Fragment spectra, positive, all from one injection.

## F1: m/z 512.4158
57.0705:26[C4H9+] 71.0863:26[C5H11+] 73.0655:9[C4H9O+] 74.0972:12 85.1017:17[C6H13+] 89.0602:100[C4H9O2+] 133.0861:41[C6H13O3+] 235.9702:6 275.0448:6
Call: [M+NH4]+ of C26H54O8; a weak lead is Dodecylheptaglycol, CCCCCCCCCCCCOCCOCCOCCOCCOCCOCCOCCO or something close to it. Estimated probability 0.51. Observed at 9.6 min.
Structure candidates for C26H54O8 [M+NH4]+, most likely first: Dodecylheptaglycol, CCCCCCCCCCCCOCCOCCOCCOCCOCCOCCOCCO, p=51%; something else, p=49%

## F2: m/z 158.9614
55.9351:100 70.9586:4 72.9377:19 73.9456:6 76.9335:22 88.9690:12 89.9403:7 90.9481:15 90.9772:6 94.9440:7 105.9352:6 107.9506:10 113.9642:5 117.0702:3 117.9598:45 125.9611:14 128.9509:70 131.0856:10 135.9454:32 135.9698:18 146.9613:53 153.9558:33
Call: Likely inorganic or metal-containing ion. Estimated probability 0.80. Observed at 9.6 min.

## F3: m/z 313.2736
55.0549:9[C4H7+] 57.0342:28[C3H5O+] 57.0706:100[C4H9+] 67.0274:4 67.0548:16[C5H7+] 69.0705:15[C5H9+] 71.0862:83[C5H11+] 81.0703:26[C6H9+] 83.0859:18[C6H11+] 85.1019:39[C6H13+] 95.0860:38[C7H11+] 97.1015:11[C7H13+] 109.1015:16[C8H13+] 123.1168:11[C9H15+] 173.1316:5 225.1635:4 257.2474:7[C16H33O2+] 267.2107:7 268.2646:9 295.1683:5 303.3375:10 313.2743:52[C19H37O3+ (precursor)]
Call: Probably MG 16:0, C19H38O4, as [M+H-H2O]+. Estimated probability 0.84. Observed at 9.6 min.

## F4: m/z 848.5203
67.0549:6[C5H7+] 71.0738:7 79.0546:10[C6H7+] 86.0969:68[C5H12N+] 91.0549:13[C7H7+] 93.0704:7[C7H9+] 105.0696:5[C8H9+] 119.0856:5[C9H11+] 124.9997:8 133.1026:5 146.9818:100[C2H5NaO4P+] 184.0732:26 214.2463:5 303.3148:6 303.3474:8 359.2576:7[C21H36NaO3+] 487.2177:8 665.4537:84[C36H67NaO7P+] 789.4377:9
Call: Likely formula C48H76NO8P ([M+Na]+, ion C48H76NNaO8P+). Estimated probability 0.94. Observed at 9.6 min.

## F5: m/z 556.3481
57.0707:26[C4H9+] 71.0862:23[C5H11+] 73.0063:3 73.0653:9[C4H9O+] 74.0969:5[C4H12N+] 85.1018:21[C6H13+] 87.0444:9[C4H7O2+] 89.0602:100[C4H9O2+] 99.1171:7[C7H15+] 133.0861:33[C6H13O3+] 177.1120:11[C8H17O4+] 522.0496:5
Call: Tentative composition C29H50NO9+. A better scan would help confirm this. Estimated probability 0.77. Observed at 9.6 min.

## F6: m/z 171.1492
55.0549:8[C4H7+] 60.9784:2 69.0705:2 72.0450:85[C3H6NO+] 83.0862:24[C6H11+] 89.0715:100[C3H9N2O+] 89.9401:6 92.0496:2 100.1126:9[C6H14N+] 107.9511:4 108.0397:2 125.9611:3 130.9669:6 148.9769:15 171.1493:90[C9H19N2O+ (precursor)]
Call: Likely formula C9H18N2O ([M+H]+, ion C9H19N2O+). Estimated probability 0.89. Observed at 9.7 min.
Structure candidates for C9H18N2O [M+H]+, most likely first: 3-Cyclohexyl-1,1-dimethylurea, CN(C)C(=O)NC1CCCCC1, p=14%; something else, p=86%

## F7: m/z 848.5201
67.0549:12[C5H7+] 71.0734:6 79.0545:10[C6H7+] 81.0704:8[C6H9+] 86.0970:68[C5H12N+] 91.0546:16[C7H7+] 93.0704:7[C7H9+] 95.0859:8[C7H11+] 105.0698:5[C8H9+] 117.0699:4[C9H9+] 119.0858:8[C9H11+] 131.0857:10[C10H11+] 145.1023:4[C11H13+] 146.9818:100[C2H5NaO4P+] 184.0736:29 217.1740:26 247.9901:4 303.3293:7 359.2535:4 487.2212:7 665.4542:90 789.4348:5
Call: Likely formula C48H76NO8P ([M+Na]+, ion C48H76NNaO8P+). Estimated probability 0.94. Observed at 9.7 min.

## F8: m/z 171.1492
55.0549:10[C4H7+] 69.0708:2 72.0450:83[C3H6NO+] 83.0861:25[C6H11+] 89.0714:100[C3H9N2O+] 89.9401:3 100.1124:10[C6H14N+] 107.9506:3 125.9612:3 130.9662:4 143.0856:3 148.9767:11 171.1492:92[C9H19N2O+ (precursor)]
Call: Likely formula C9H18N2O ([M+H]+, ion C9H19N2O+). Estimated probability 0.90. Observed at 9.8 min.
Structure candidates for C9H18N2O [M+H]+, most likely first: 3-Cyclohexyl-1,1-dimethylurea, CN(C)C(=O)NC1CCCCC1, p=14%; something else, p=86%

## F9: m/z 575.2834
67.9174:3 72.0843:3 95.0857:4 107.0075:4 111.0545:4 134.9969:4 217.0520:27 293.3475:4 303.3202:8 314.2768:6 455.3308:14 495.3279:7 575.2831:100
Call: Mass differences fit SO3 to 495.3279. By mass alone: 95.0857 C7H11+. No confident formula. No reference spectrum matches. Observed at 9.8 min.

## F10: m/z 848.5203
67.0548:13[C5H7+] 71.0734:12 79.0547:11[C6H7+] 81.0702:8[C6H9+] 86.0969:75[C5H12N+] 91.0543:18[C7H7+] 93.0701:11[C7H9+] 95.0856:7[C7H11+] 105.0700:8[C8H9+] 107.0855:5[C8H11+] 117.0704:5[C9H9+] 119.0857:9[C9H11+] 125.0000:5 131.0852:11[C10H11+] 145.1012:6[C11H13+] 146.9819:100[C2H5NaO4P+] 159.1176:4[C12H15+] 184.0735:24 303.3249:9 487.2222:7[C25H37NaO6P+] 665.4540:93 789.4427:5
Call: Likely formula C48H76NO8P ([M+Na]+, ion C48H76NNaO8P+). Estimated probability 0.95. Observed at 9.8 min.

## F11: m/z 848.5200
59.0499:6[C3H7O+] 67.0548:9[C5H7+] 71.0735:9 79.0548:12[C6H7+] 81.0704:7[C6H9+] 86.0969:79[C5H12N+] 91.0547:16[C7H7+] 93.0702:11[C7H9+] 95.0860:11[C7H11+] 105.0702:9[C8H9+] 117.0702:7[C9H9+] 119.0856:7[C9H11+] 131.0858:10[C10H11+] 133.1010:5[C10H13+] 145.1011:6[C11H13+] 146.9818:100[C2H5NaO4P+] 184.0734:28 303.3233:7 487.2225:7[C25H37NaO6P+] 643.4678:5[C34H69NaO7P+] 665.4540:95 789.4400:5
Call: Likely formula C48H76NO8P ([M+Na]+, ion C48H76NNaO8P+). Class: Glycerophospholipids. Estimated probability 0.95. Observed at 9.9 min.

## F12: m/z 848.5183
67.0549:11[C5H7+] 71.0736:10 79.0549:14[C6H7+] 81.0702:9[C6H9+] 86.0970:78[C5H12N+] 89.0602:31 91.0546:21[C7H7+] 93.0704:12[C7H9+] 95.0860:6[C7H11+] 105.0703:50[C8H9+] 117.0698:9[C9H9+] 119.0858:7[C9H11+] 121.0652:7[C8H9O+] 131.0855:14[C10H11+] 133.0862:12 146.9818:97[C2H5NaO4P+] 147.0804:20[C10H11O+] 149.0963:5[C10H13O+] 184.0733:19 225.1268:8 487.2199:5 665.4540:100
Call: Likely formula C48H76NO8P ([M+Na]+, ion C48H76NNaO8P+). Class: Glycerophospholipids. Estimated probability 0.93. Observed at 10.0 min.

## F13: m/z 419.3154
57.0705:47[C4H9+] 61.0185:6 71.0861:100[C5H11+] 85.1017:49[C6H13+] 149.0233:91[C8H5O3+] 303.3239:7 404.2878:6
Call: Likely formula C26H42O4 ([M+H]+, ion C26H43O4+). Class: Benzene and substituted derivatives. Estimated probability 0.98. Observed at 10.0 min.
Structure candidates for C26H42O4 [M+H]+, most likely first: Diisononyl phthalate, CC(C)CCCCCCOC(=O)c1ccccc1C(=O)OCCCCCCC(C)C, p=30%; Bis(3,5,5-trimethylhexyl) phthalate, CC(CCOC(=O)c1ccccc1C(=O)OCCC(C)CC(C)(C)C)CC(C)(C)C, p=5%; bis(2,4-dimethylheptyl) benzene-1,2-dicarboxylate, CCCC(C)CC(C)COC(=O)c1ccccc1C(=O)OCC(C)CC(C)CCC, p=3%; something else, p=62%

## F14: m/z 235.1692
57.0706:33[C4H9+ from *C(C)(C)C] 81.0703:1 93.0701:1 95.0853:1 105.0327:1 105.0702:1 109.1013:1 121.1008:1 123.0438:2[C7H7O2+] 133.1013:1[C10H13+] 162.8375:1 179.1066:32[C11H15O2+ from *c1cc(C=O)cc(C(C)(C)C)c1O] 216.8299:6 219.1380:1 235.1692:100[C15H23O2+ (precursor)]
Call: [M+H]+ of C15H22O2, probably 3,5-Ditert-butyl-4-hydroxybenzaldehyde, CC(C)(C)c1cc(C=O)cc(C(C)(C)C)c1O. Estimated probability 0.87. Observed at 10.1 min.
Structure candidates for C15H22O2 [M+H]+, most likely first: 3,5-Ditert-butyl-4-hydroxybenzaldehyde, CC(C)(C)c1cc(C=O)cc(C(C)(C)C)c1O, p=87%; 3,5-Di-tert-butylsalicylaldehyde, CC(C)(C)c1cc(C=O)c(O)c(C(C)(C)C)c1, p=6%; something else, p=7%

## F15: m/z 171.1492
55.0550:11[C4H7+] 69.0703:3 72.0450:83[C3H6NO+] 83.0861:28[C6H11+] 89.0715:100[C3H9N2O+] 100.1124:13[C6H14N+] 119.1355:2 148.9776:3 171.1493:89[C9H19N2O+ (precursor)]
Call: Likely formula C9H18N2O ([M+H]+, ion C9H19N2O+). Estimated probability 0.90. Observed at 10.1 min.
Structure candidates for C9H18N2O [M+H]+, most likely first: 3-Cyclohexyl-1,1-dimethylurea, CN(C)C(=O)NC1CCCCC1, p=14%; something else, p=86%

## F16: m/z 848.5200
67.0548:10[C5H7+] 71.0736:11 73.9374:4 79.0547:11[C6H7+] 81.0706:7[C6H9+] 86.0969:76[C5H12N+] 91.0547:16[C7H7+] 93.0703:10[C7H9+] 95.0861:7[C7H11+] 105.0702:8[C8H9+] 107.0859:5[C8H11+] 117.0701:8[C9H9+] 119.0855:7[C9H11+] 125.0002:5 131.0857:8[C10H11+] 145.1013:5[C11H13+] 146.9818:100[C2H5NaO4P+] 184.0736:17 487.2216:5 643.4675:5 665.4534:100[C36H67NaO7P+] 789.4525:6
Call: Likely formula C48H76NO8P ([M+Na]+, ion C48H76NNaO8P+). Estimated probability 0.96. Observed at 10.1 min.

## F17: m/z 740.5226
55.0549:15[C4H7+] 57.0705:70[C4H9+] 67.0549:54[C5H7+] 69.0707:30[C5H9+] 71.0862:61[C5H11+] 79.0549:32[C6H7+] 81.0704:55[C6H9+] 83.0861:31[C6H11+] 85.1016:38[C6H13+] 91.0547:50[C7H7+] 93.0700:28[C7H9+] 95.0860:66[C7H11+] 97.1017:17[C7H13+] 105.0702:30[C8H9+] 109.1014:29[C8H13+] 119.0860:28[C9H11+] 121.1016:16[C9H13+] 133.1014:27[C10H13+] 184.0736:31[C5H15NO4P+] 203.1794:18[C15H23+] 313.2730:100 599.5023:71
Call: The ion is C41H75NO8P+. Estimated probability 1.00. Observed at 10.2 min.

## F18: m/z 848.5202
67.0548:9[C5H7+] 71.0736:9 73.9372:4 79.0548:11[C6H7+] 81.0705:8[C6H9+] 86.0969:71[C5H12N+] 91.0547:17[C7H7+] 93.0705:11[C7H9+] 95.0861:8[C7H11+] 105.0701:8[C8H9+] 107.0861:4 117.0701:8[C9H9+] 119.0859:7[C9H11+] 131.0855:8[C10H11+] 145.1016:5[C11H13+] 146.9818:100[C2H5NaO4P+] 184.0734:19 359.2570:3 487.2221:6[C25H37NaO6P+] 643.4686:4[C34H69NaO7P+] 665.4540:96 789.4432:6
Call: Likely formula C48H76NO8P ([M+Na]+, ion C48H76NNaO8P+). Estimated probability 0.96. Observed at 10.2 min.

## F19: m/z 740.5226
55.0549:14[C4H7+] 57.0706:62[C4H9+] 67.0549:51[C5H7+] 69.0705:36[C5H9+] 71.0861:59[C5H11+] 79.0549:31[C6H7+] 81.0703:57[C6H9+] 83.0860:25[C6H11+] 85.1017:41[C6H13+] 91.0548:49[C7H7+] 93.0704:37[C7H9+] 95.0860:73[C7H11+] 97.1013:18[C7H13+] 105.0703:38[C8H9+] 109.1012:34[C8H13+] 119.0859:37[C9H11+] 131.0855:16[C10H11+] 133.1010:22[C10H13+] 184.0737:36[C5H15NO4P+] 203.1792:19[C15H23+] 313.2735:100 599.5031:81
Call: The ion is C41H75NO8P+. Estimated probability 1.00. Observed at 10.3 min.

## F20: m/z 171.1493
53.9843:2 55.0548:13[C4H7+] 69.0706:3 72.0450:90[C3H6NO+] 83.0862:23[C6H11+] 89.0715:100[C3H9N2O+] 100.1126:17[C6H14N+] 156.0935:4 166.9152:3 171.1494:92[C9H19N2O+ (precursor)]
Call: Likely formula C9H18N2O ([M+H]+, ion C9H19N2O+). Estimated probability 0.89. Observed at 10.3 min.
Structure candidates for C9H18N2O [M+H]+, most likely first: 3-Cyclohexyl-1,1-dimethylurea, CN(C)C(=O)NC1CCCCC1, p=14%; something else, p=86%

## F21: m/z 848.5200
67.0549:12[C5H7+] 71.0737:9 73.9372:4 79.0548:12[C6H7+] 81.0705:7[C6H9+] 86.0970:69[C5H12N+] 91.0548:15[C7H7+] 93.0704:10[C7H9+] 95.0860:6[C7H11+] 105.0703:8[C8H9+] 107.0858:4[C8H11+] 117.0701:8[C9H9+] 119.0858:7[C9H11+] 131.0858:9[C10H11+] 133.1015:4 145.1011:4[C11H13+] 146.9819:100[C2H5NaO4P+] 184.0735:19 487.2234:6[C25H37NaO6P+] 643.4696:5 665.4540:94 789.4434:6
Call: Likely formula C48H76NO8P ([M+Na]+, ion C48H76NNaO8P+). Estimated probability 0.96. Observed at 10.3 min.

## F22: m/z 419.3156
57.0706:47[C4H9+] 71.0862:91[C5H11+] 85.1017:48[C6H13+] 103.0204:5 149.0235:100[C8H5O3+] 293.1367:12 303.3214:5
Call: Likely formula C26H42O4 ([M+H]+, ion C26H43O4+). Estimated probability 0.98. Observed at 10.3 min.
Structure candidates for C26H42O4 [M+H]+, most likely first: Diisononyl phthalate, CC(C)CCCCCCOC(=O)c1ccccc1C(=O)OCCCCCCC(C)C, p=30%; Bis(3,5,5-trimethylhexyl) phthalate, CC(CCOC(=O)c1ccccc1C(=O)OCCC(C)CC(C)(C)C)CC(C)(C)C, p=5%; bis(2,4-dimethylheptyl) benzene-1,2-dicarboxylate, CCCC(C)CC(C)COC(=O)c1ccccc1C(=O)OCC(C)CC(C)CCC, p=3%; something else, p=62%

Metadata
Sample origin: Palmaria palmata
Instrument: Q Exactive HF
Preparation in this study: Seawater extracted on PPL solid phase cartridges; algal tissue extracts; LC-MS/MS on Q Exactive HF.
Material: algal tissue extract
Setting: kelp forest site 2
Dataset: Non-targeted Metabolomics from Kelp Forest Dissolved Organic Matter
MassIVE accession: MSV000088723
